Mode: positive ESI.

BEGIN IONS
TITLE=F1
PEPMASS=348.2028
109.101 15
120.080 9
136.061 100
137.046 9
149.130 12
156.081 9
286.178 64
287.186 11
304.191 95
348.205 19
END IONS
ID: C17H26N5O3+; most likely C17H25N5O3 as [M+H]+. No structure assigned. This scan alone may not settle the call. RT = 3.5 min.
Fragment ions: 348.205: precursor; 287.186: C16H23N4O+ (loss of CH3NO2); 286.178: C16H22N4O+•; 156.081: C11H10N+ (loss of C6H16N4O3); 137.046: C5H5N4O+; 136.061: C5H6N5+; 120.080: C8H10N+; 109.101: C8H13+
Candidates for C17H25N5O3 [M+H]+, with the chance of each: O=C(O)CCCCCCCCCCC(=O)Nc1ncnc2nc[nH]c12 (in silico): 0.11; none of these: 0.89

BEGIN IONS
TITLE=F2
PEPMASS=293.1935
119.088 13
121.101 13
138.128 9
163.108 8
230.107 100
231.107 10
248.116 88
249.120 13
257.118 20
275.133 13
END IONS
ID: By mass alone: 138.128 C9H16N+, 121.101 C9H13+. Formula: undetermined. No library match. RT = 3.5 min

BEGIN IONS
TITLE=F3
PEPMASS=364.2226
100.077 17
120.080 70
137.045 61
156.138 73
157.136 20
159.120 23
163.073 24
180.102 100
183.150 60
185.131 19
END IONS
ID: C19H30N3O4+; most likely C19H29N3O4 as [M+H]+. No structure assigned. RT = 3.5 min.
Fragment ions: 183.150: C10H19N2O+ (loss of C9H11NO3); 180.102: C10H14NO2+ (loss of C9H16N2O2); 163.073: C8H9N3O+•; 156.138: C9H18NO+; 120.080: C8H10N+

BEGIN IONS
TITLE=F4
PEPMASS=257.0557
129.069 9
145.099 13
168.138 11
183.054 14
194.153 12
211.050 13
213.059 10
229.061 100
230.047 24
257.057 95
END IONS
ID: Tentative composition C13H9N2O4+. RT = 3.5 min.
Fragment ions: 257.057: precursor; 229.061: C12H9N2O3+ (loss of CO); 211.050: C12H7N2O2+ (loss of CH2O2); 129.069: C10H9+ (loss of C3N2O4)

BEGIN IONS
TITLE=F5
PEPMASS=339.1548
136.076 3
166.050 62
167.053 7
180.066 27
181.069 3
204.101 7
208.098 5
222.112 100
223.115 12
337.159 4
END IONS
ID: C16H23N2O6+; most likely C16H22N2O6 as [M+H]+. No structure assigned. RT = 3.6 min.
Fragment ions: 222.112: C12H16NO3+ (loss of C4H7NO3); 208.098: C11H14NO3+ (loss of C5H9NO3); 204.101: C12H14NO2+ (loss of C4H9NO4); 180.066: C9H10NO3+ (loss of C7H13NO3); 166.050: C8H8NO3+ (loss of C8H15NO3)
Candidates for C16H22N2O6 [M+H]+, with the chance of each: CC(C)CC(Nc1cc(C(=O)O)ccc1O)C(=O)NC(C)C(=O)O (in silico): 0.15; none of these: 0.85

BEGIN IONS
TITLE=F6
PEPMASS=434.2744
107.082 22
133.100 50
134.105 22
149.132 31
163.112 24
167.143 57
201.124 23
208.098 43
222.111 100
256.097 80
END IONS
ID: Tentative composition C21H40NO8+. RT = 3.7 min

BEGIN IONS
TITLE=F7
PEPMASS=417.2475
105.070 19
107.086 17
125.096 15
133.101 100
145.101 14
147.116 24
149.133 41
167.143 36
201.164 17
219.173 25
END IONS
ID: C21H37O8+; most likely C21H36O8 as [M+H]+. No structure assigned. RT = 3.7 min.
Fragment ions: 219.173: C15H23O+ (loss of C6H14O7); 201.164: C15H21+; 167.143: C11H19O+; 149.133: C11H17+; 147.116: C11H15+; 145.101: C11H13+; 125.096: C8H13O+; 107.086: C8H11+; 105.070: C8H9+

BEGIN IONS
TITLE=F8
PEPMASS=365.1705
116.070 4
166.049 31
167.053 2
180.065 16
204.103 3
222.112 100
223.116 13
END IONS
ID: C18H25N2O6+; most likely C18H24N2O6 as [M+H]+. No structure assigned. Likely class: Carboxylic acids and derivatives. RT = 3.7 min.
Fragment ions: 222.112: C12H16NO3+ (loss of C6H9NO3); 180.065: C9H10NO3+ (loss of C9H15NO3); 166.049: C8H8NO3+ (loss of C10H17NO3)

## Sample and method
Sample origin: Atta texana
Acquired on: maXis
Sample metadata: extract: dichloromethane-methanol (2:1); method: C18 reversed phase LC, maXis Q-TOF, ESI positive; material: fungus garden; setting: fungus garden layer A
Project: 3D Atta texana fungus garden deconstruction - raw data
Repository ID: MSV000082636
